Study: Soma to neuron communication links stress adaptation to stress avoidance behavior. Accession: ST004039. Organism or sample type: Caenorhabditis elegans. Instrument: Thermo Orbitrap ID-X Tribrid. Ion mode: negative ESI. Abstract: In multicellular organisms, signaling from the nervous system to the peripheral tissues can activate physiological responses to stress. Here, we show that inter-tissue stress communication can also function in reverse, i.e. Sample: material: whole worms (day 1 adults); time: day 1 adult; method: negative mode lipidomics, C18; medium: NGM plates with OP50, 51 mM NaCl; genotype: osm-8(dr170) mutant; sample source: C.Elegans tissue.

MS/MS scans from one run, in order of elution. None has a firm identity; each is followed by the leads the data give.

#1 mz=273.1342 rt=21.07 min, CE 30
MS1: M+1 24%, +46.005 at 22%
273.135 999 precursor
59.014 980 C2H3O2-
87.009 649 C3H3O3-
213.079 558
218.827 457
192.958 380
149.097 370 C10H13O-
179.066 345
Best ion formula, uncertain: C13H21O6-. This scan alone may not settle the call.

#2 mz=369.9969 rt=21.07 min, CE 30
59.014 999 C2H3O2-
287.994 328 C11H5F3NO3S- (C2HF3 lost)
141.017 284
99.009 254
242.252 222
Best ion formula, uncertain: C13H6F6NO3S-. This scan alone may not settle the call. The spectrum may be mixed.
Possible structures for C13H7F6NO3S [M-H]- (probability): 0.26 Batabulin, COc1ccc(NS(=O)(=O)c2c(F)c(F)c(F)c(F)c2F)cc1F; 0.74 not listed

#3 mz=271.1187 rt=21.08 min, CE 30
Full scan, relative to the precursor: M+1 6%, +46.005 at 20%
271.118 999 precursor
59.014 498 C2H3O2-
150.898 308
The ion is C13H19O6-. This scan alone may not settle the call.

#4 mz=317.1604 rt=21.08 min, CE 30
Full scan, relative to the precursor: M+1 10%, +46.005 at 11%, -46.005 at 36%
59.014 999 C2H3O2-
317.163 456 precursor
87.009 390 C3H3O3-
99.045 284 C5H7O2-
215.979 283
The ion is C15H25O7-. This scan alone may not settle the call.

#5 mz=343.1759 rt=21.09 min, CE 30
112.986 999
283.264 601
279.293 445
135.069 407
Best ion formula, uncertain: C17H27O7-. Some main peaks are unassigned, so the spectrum may be mixed. The spectrum may be mixed.

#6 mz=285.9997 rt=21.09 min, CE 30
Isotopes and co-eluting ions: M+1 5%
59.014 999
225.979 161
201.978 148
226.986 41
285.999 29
Precursor loses C2H4O2 to 225.979. Candidate ion formulas, none certain: C5H10N3O7P2- (score 0.22, explains 81%); C6H10ClN3O6P- (score 0.22, explains 81%); C7H10Cl2N3O5- (score 0.22, explains 81%).

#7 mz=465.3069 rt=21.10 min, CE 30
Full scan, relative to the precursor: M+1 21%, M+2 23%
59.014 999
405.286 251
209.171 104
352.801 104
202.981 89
Precursor loses C2H4O2 to 405.286. Candidate ion formulas, none certain: C23H45O9- (score 0.33, explains 61%).

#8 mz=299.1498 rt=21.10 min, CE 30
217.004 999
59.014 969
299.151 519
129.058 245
The ion is C15H23O6-. This scan alone may not settle the call. The spectrum may be mixed.

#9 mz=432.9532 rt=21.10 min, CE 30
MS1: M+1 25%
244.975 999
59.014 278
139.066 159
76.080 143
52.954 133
Reads as inorganic or metal-containing ion. This scan alone may not settle the call.

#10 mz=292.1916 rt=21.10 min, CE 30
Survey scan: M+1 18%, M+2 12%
193.159 999 C13H21O- (C4H5NO2 lost)
61.988 681
248.203 658 C16H26NO- (CO2 lost)
59.014 366 C2H3O2-
68.021 181
The ion is C17H26NO3-. This scan alone may not settle the call.

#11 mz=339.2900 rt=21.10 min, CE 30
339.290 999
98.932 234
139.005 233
Best ion formula, uncertain: C21H39O3-. This scan alone may not settle the call. The spectrum may be mixed.

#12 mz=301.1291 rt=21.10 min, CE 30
121.029 999 C7H5O2-
59.014 231 C2H3O2-
301.128 135 precursor
72.993 115 C2HO3-
92.960 92
270.951 84
53.998 84
Best ion formula, uncertain: C14H21O7-. This scan alone may not settle the call. The spectrum may be mixed.

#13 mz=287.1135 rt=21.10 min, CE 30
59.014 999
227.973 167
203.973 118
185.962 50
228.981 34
Candidate ion formulas, none certain: C13H19O7- (score 0.43, explains 42%). The spectrum may be mixed.

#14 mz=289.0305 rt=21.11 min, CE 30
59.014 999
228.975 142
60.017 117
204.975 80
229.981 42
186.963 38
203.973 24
Candidate ion formulas, none certain: C9H9N2O9- (score 0.40, explains 45%). The spectrum may be mixed.

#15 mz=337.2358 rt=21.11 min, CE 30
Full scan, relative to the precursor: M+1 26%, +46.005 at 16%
255.232 999 C16H31O2- (C2H3NaO2 lost)
201.836 181
59.014 161 C2H3O2-
242.062 157
C18H34NaO4-; most likely C17H34O2 as [M-H+HCOONa]-. No structure assigned. Another ion of the same compound would help confirm this.

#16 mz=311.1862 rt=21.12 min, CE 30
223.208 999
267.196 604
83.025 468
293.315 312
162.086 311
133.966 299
The ion is C17H27O5-. This scan alone may not settle the call. The spectrum may be mixed.
